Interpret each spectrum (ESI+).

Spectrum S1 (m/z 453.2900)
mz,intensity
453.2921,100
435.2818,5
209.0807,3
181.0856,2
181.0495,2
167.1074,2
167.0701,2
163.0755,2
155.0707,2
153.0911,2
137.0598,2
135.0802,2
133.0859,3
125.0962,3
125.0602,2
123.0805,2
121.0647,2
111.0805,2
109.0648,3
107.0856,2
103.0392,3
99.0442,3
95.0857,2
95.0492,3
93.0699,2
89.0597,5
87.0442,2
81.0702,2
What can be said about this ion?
Neutral losses: H2O to 435.2818. Fragments with one fitting formula: 155.0707 C8H11O3+, 125.0602 C7H9O2+, 107.0856 C8H11+, 103.0392 C4H7O3+, 95.0857 C7H11+, 93.0699 C7H9+, 89.0597 C4H9O2+, 87.0442 C4H7O2+, 81.0702 C6H9+. Often a marker: 89.0597 (polyethylene glycol unit); isomers are possible. It comes off at 2.3 min.

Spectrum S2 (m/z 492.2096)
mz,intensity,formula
286.0918,3,
275.1119,2,
268.0812,4,C12H14NO6+
249.0758,3,
191.0914,4,C8H15O5+
189.1274,2,
146.0894,7,
145.0860,100,C7H13O3+
131.0703,7,C6H11O3+
127.0754,20,C7H11O2+
127.0389,2,
124.0394,7,
113.0596,5,C6H9O2+
109.0284,3,
97.0285,2,
85.0649,3,
85.0285,2,
71.0494,13,C4H7O+
Identity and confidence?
Ion C21H34NO12+, likely [M+NH4]+ of C21H30O12; structure open. This scan alone may not settle the call. Confidence 0.83. It comes off at 2.3 min.

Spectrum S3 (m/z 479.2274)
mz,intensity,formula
305.1529,3,
281.1533,5,C19H21O2+
269.1016,2,
211.1118,3,
199.0753,3,
188.1152,3,
187.1118,23,C13H15O+
185.0960,2,
175.0754,2,
173.0598,6,C11H9O2+
171.0805,3,
161.0962,5,C11H13O+
159.0806,2,
157.0648,5,C11H9O+
149.0598,8,C9H9O2+
147.0804,9,C10H11O+
145.0648,5,C10H9O+
133.0648,21,C9H9O+
131.0492,7,C9H7O+
121.0648,4,
108.0525,7,
107.0492,100,C7H7O+
What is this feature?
[M+H]+ of C25H34O9; a weak lead is OCC1OC(OC(CCc2ccc(O)cc2)CC(O)CCc2ccc(O)cc2)C(O)C(O)C1O or something close to it. Confidence 0.60. It comes off at 2.2 min.
Possible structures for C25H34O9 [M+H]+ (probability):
- OCC1OC(OC(CCc2ccc(O)cc2)CC(O)CCc2ccc(O)cc2)C(O)C(O)C1O: 0.60
- OCC1OC(OC(CCCCc2ccc(O)c(O)c2)CCc2ccc(O)cc2)C(O)C(O)C1O: 0.05
- not listed: 0.35

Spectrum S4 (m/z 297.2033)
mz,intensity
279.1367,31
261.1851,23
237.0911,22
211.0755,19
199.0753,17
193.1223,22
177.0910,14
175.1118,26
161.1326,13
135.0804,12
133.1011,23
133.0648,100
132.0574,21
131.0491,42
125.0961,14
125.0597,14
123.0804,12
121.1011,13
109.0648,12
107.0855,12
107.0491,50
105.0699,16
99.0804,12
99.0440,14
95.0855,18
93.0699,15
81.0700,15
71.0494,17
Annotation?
Fragments with one fitting formula: 95.0855 C7H11+, 93.0699 C7H9+, 81.0700 C6H9+. It comes off at 2.4 min.

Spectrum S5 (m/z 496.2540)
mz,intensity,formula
299.1635,3,
282.1567,3,
281.1533,14,
188.1152,3,
187.1118,22,C13H15O+
161.0962,5,C11H13O+
147.0805,10,C10H11O+
145.0648,2,
133.0648,20,C9H9O+
121.0648,3,
108.0525,7,
107.0491,100,C7H7O+
Annotation?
[M+NH4]+ of C25H34O9; a weak lead is OCC1OC(OC(CCc2ccc(O)cc2)CC(O)CCc2ccc(O)cc2)C(O)C(O)C1O or something close to it. Confidence 0.52. It comes off at 2.2 min.
Possible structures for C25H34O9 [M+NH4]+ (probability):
- OCC1OC(OC(CCc2ccc(O)cc2)CC(O)CCc2ccc(O)cc2)C(O)C(O)C1O: 0.52
- OCC1OC(OC(CCc2ccc(O)cc2)C(O)CCCc2ccc(O)cc2)C(O)C(O)C1O: 0.06
- not listed: 0.42

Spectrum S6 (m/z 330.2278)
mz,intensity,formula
295.1895,73,C17H27O4+
295.1533,40,
293.1743,53,
277.1789,60,C17H25O3+
267.1587,88,C15H23O4+
259.1689,38,C17H23O2+
249.1482,38,C15H21O3+
209.1171,62,
183.1016,88,C10H15O3+
167.1067,96,C10H15O2+
165.0911,38,C10H13O2+
149.0961,77,C10H13O+
141.0909,53,C8H13O2+
139.0753,37,C8H11O2+
137.0962,52,C9H13O+
135.0804,52,
127.0753,82,C7H11O2+
125.0961,95,
125.0597,51,C7H9O2+
123.0804,70,
121.1012,39,
111.0804,49,C7H11O+
109.0648,55,C7H9O+
107.0855,56,C8H11+
99.0440,100,C5H7O2+
95.0855,59,C7H11+
95.0491,36,C6H7O+
93.0699,42,C7H9+
Best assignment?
Ion C17H32NO5+, likely [M+NH4]+ of C17H28O5; structure open. Confidence 0.87. It comes off at 2.3 min.

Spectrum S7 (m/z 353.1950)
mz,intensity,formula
353.1937,100,precursor
335.1829,4,C17H28NaO5+
293.1719,2,C15H26NaO4+
291.0898,2,
268.0959,5,
259.0907,3,
209.1172,2,C12H17O3+
185.0466,2,
183.1018,1,C10H15O3+
177.0068,1,
158.9964,3,
153.0911,1,C9H13O2+
149.0964,1,C10H13O+
135.0804,1,
133.1013,1,
127.0753,1,C7H11O2+
125.0961,2,
125.0598,1,C7H9O2+
123.0805,2,
119.0856,1,C9H11+
109.0649,2,C7H9O+
107.0854,2,C8H11+
107.0491,11,C7H7O+
99.0441,2,C5H7O2+
97.0646,1,C6H9O+
95.0855,1,C7H11+
95.0490,1,C6H7O+
93.0699,1,C7H9+
What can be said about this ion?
Ion C17H30NaO6+, likely [M+Na]+ of C17H30O6; structure open. This scan alone may not settle the call. Confidence 0.79. It comes off at 2.3 min.

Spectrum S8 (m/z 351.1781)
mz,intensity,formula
351.1777,100,precursor
333.2056,2,
333.1672,4,C17H26NaO5+
315.1950,2,
251.1252,2,C12H20NaO4+
223.1313,3,C11H20NaO3+
205.1224,2,C13H17O2+
183.1014,2,C10H15O3+
165.0911,2,C10H13O2+
149.0962,2,C10H13O+
145.1012,2,C11H13+
137.0960,2,C9H13O+
135.0805,2,
127.0753,2,C7H11O2+
125.0961,3,
123.0804,3,
121.1011,2,
119.0855,2,C9H11+
109.0648,4,C7H9O+
107.0855,3,C8H11+
101.0597,2,C5H9O2+
99.0804,2,C6H11O+
99.0440,6,C5H7O2+
95.0855,3,C7H11+
93.0699,3,C7H9+
85.0649,2,C5H9O+
71.0494,2,C4H7O+
59.0496,2,C3H7O+
Which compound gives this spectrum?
Ion C17H28NaO6+, likely [M+Na]+ of C17H28O6; structure open. This scan alone may not settle the call. Confidence 0.80. It comes off at 2.3 min.

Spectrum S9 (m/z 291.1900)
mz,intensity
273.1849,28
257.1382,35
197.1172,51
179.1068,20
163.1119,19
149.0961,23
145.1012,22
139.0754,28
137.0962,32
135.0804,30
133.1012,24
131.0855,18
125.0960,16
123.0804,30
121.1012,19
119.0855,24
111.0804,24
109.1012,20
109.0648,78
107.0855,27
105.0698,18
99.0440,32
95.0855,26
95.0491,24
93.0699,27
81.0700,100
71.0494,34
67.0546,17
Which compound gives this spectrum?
Ranked ion formulas (unconfirmed): C13H27N2O5+, score 0.12. Fragments with one fitting formula: 145.1012 C11H13+, 131.0855 C10H11+, 119.0855 C9H11+, 109.1012 C8H13+, 107.0855 C8H11+, 105.0698 C8H9+, 95.0855 C7H11+, 93.0699 C7H9+, 81.0700 C6H9+, 67.0546 C5H7+. It comes off at 2.3 min.

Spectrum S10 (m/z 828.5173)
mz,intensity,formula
447.3461,3,
181.0495,4,
177.1122,13,C8H17O4+
175.0965,3,
151.0390,5,C8H7O3+
134.0892,3,
133.0860,54,
131.0703,5,C6H11O3+
117.0911,2,
107.0702,2,
90.0630,3,
89.0597,100,C4H9O2+
87.0441,22,C4H7O2+
73.0650,2,
What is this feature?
[M+NH4]+ of C36H74O19, probably OCCOCCOCCOCCOCCOCCOCCOCCOCCOCCOCCOCCOCCOCCOCCOCCOCCOCCO. Likely class: Organooxygen compounds. Confidence 0.70. It comes off at 2.3 min.
Possible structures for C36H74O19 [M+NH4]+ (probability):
- OCCOCCOCCOCCOCCOCCOCCOCCOCCOCCOCCOCCOCCOCCOCCOCCOCCOCCO: 0.70
- not listed: 0.30

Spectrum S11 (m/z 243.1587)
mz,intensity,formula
225.1481,14,C13H21O3+
225.1125,14,
208.1414,17,
207.1380,100,C13H19O2+
207.1045,11,
198.1852,35,
189.1274,12,C13H17O+
189.0912,14,
183.1379,19,C11H19O2+
183.1018,12,C10H15O3+
165.1274,14,C11H17O+
153.1273,18,C10H17O+
149.0962,78,C10H13O+
137.0961,13,C9H13O+
125.0961,15,
123.0804,18,
121.1012,15,
119.0855,13,C9H11+
107.0855,16,C8H11+
101.0597,45,C5H9O2+
99.0440,33,C5H7O2+
97.0648,73,C6H9O+
95.0855,72,C7H11+
95.0492,13,C6H7O+
93.0699,15,C7H9+
81.0700,20,C6H9+
71.0494,24,C4H7O+
67.0545,14,C5H7+
What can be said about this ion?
Ion C13H23O4+, likely [M+H]+ of C13H22O4; structure open. Confidence 0.89. It comes off at 2.2 min.

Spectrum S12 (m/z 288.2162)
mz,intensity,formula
272.1209,9,
271.1172,44,
244.1806,10,
226.1521,18,
225.1486,100,C13H21O3+
208.1414,16,
207.1380,80,C13H19O2+
189.1274,11,C13H17O+
161.0961,9,
149.0961,13,C10H13O+
147.1169,11,C11H15+
145.1010,8,C11H13+
137.0961,26,C9H13O+
133.1012,12,
127.0753,9,C7H11O2+
125.0960,11,
123.0804,12,
121.1011,11,
119.0855,12,C9H11+
109.1011,10,C8H13+
109.0648,9,C7H9O+
107.0855,12,C8H11+
99.0440,96,C5H7O2+
95.0855,14,C7H11+
95.0491,12,C6H7O+
93.0699,12,C7H9+
81.0700,14,C6H9+
71.0494,22,C4H7O+
What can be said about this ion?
Ion C15H30NO4+, likely [M+NH4]+ of C15H26O4; structure open. Confidence 0.80. It comes off at 2.3 min.

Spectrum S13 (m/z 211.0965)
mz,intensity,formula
150.0630,11,
149.0597,100,C9H9O2+
106.0367,5,
105.0334,65,C7H5O+
What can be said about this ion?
[M+H]+ of C11H14O4; a weak lead is 2-(2-Hydroxyethoxy)ethyl benzoate, O=C(OCCOCCO)c1ccccc1 or something close to it. Likely class: Benzene and substituted derivatives. Confidence 0.52. It comes off at 2.4 min.
Possible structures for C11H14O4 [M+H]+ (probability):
- 2-(2-Hydroxyethoxy)ethyl benzoate, O=C(OCCOCCO)c1ccccc1: 0.44
- not listed: 0.56

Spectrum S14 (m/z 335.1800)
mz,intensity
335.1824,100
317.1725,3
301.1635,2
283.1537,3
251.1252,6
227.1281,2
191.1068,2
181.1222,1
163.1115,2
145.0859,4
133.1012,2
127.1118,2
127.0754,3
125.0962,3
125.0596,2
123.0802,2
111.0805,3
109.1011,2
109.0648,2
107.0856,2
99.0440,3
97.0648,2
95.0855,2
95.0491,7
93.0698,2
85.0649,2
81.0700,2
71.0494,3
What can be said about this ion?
Ranked ion formulas (unconfirmed): C14H27N2O7+, score 0.63. Top candidate: [M+H]+ of C14H26N2O7. Assuming C14H27N2O7+: fragments: 317.1725 C14H25N2O6+, 251.1252 C9H19N2O6+, 227.1281 C12H19O4+, 191.1068 C12H15O2+, 181.1222 C11H17O2+, 163.1115 C11H15O+, 145.0859 C7H13O3+, 127.1118 C8H15O+, 127.0754 C7H11O2+, 125.0596 C7H9O2+, 111.0805 C7H11O+, 109.1011 C8H13+, 109.0648 C7H9O+, 107.0856 C8H11+, 99.0440 C5H7O2+, 97.0648 C6H9O+, 95.0855 C7H11+, 95.0491 C6H7O+, 93.0698 C7H9+, 85.0649 C5H9O+, 81.0700 C6H9+, 71.0494 C4H7O+. It comes off at 2.3 min.

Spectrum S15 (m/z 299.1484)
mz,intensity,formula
299.1465,23,precursor
281.1734,16,
265.1432,19,
263.1630,26,
221.1536,14,C14H21O2+
195.1015,28,C11H15O3+
183.1016,17,C10H15O3+
175.0963,17,C8H15O4+
155.1066,27,C9H15O2+
153.0910,14,C9H13O2+
151.1118,14,C10H15O+
139.0754,17,C8H11O2+
135.0804,15,
133.1012,17,
127.1117,43,C8H15O+
125.0597,29,C7H9O2+
111.0804,25,C7H11O+
109.0648,14,C7H9O+
107.0491,70,C7H7O+
99.0804,19,C6H11O+
99.0441,100,C5H7O2+
97.0648,20,C6H9O+
95.0855,16,C7H11+
95.0491,28,C6H7O+
93.0699,15,C7H9+
83.0856,26,C6H11+
81.0700,21,C6H9+
71.0494,45,C4H7O+
Annotation?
Tentative composition C15H23O6+. This scan alone may not settle the call. Confidence 0.76. It comes off at 2.3 min.

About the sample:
Organism or sample type: Homo sapiens
MS platform: Q Exactive
Material: oral cavity swab
Extract: ethanol-water (9:1)
Time: day 2
Method: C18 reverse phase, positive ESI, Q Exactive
